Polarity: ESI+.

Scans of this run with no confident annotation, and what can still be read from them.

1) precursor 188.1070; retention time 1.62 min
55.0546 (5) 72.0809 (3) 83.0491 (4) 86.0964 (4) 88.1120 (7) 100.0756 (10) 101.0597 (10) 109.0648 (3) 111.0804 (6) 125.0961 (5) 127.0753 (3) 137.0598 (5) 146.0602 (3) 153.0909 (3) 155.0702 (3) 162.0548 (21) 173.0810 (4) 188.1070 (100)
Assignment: Tentative composition C12H14NO+. A better scan would help confirm this.

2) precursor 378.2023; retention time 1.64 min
51.0704 (5) 52.0477 (5) 70.0653 (20)(C4H8N+) 72.0810 (46)(C4H10N+) 116.0706 (99)(C5H10NO2+) 117.0740 (7) 136.0758 (100)(C8H10NO+) 150.9747 (6) 181.0858 (56)(C10H13O3+ (C9H15N3O2 lost)) 182.0895 (11) 199.0967 (35)(C10H15O4+ (C9H13N3O lost)) 235.1435 (46)(C13H19N2O2+ (C6H9NO3 lost)) 263.1383 (12)(C14H19N2O3+ (C5H9NO2 lost)) 276.9357 (7)
Assignment: Tentatively Tyr-Val-Pro, CC(C)C(NC(=O)C(N)Cc1ccc(O)cc1)C(=O)N1CCCC1C(=O)O or a related isomer (C19H27N3O5, [M+H]+).
Chance of each structure for C19H27N3O5 [M+H]+: Val-Tyr-Pro, CC(C)C(N)C(=O)NC(Cc1ccc(O)cc1)C(=O)N1CCCC1C(=O)O (0.30) | Tyr-Val-Pro, CC(C)C(NC(=O)C(N)Cc1ccc(O)cc1)C(=O)N1CCCC1C(=O)O (0.11) | not listed (0.59)

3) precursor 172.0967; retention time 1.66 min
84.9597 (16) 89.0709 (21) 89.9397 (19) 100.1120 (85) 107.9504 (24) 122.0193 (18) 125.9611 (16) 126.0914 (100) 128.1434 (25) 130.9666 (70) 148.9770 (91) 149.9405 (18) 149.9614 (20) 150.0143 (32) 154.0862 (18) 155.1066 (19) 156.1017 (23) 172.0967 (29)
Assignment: Ion C8H14NO3+, likely [M+H]+ of C8H13NO3; structure open.
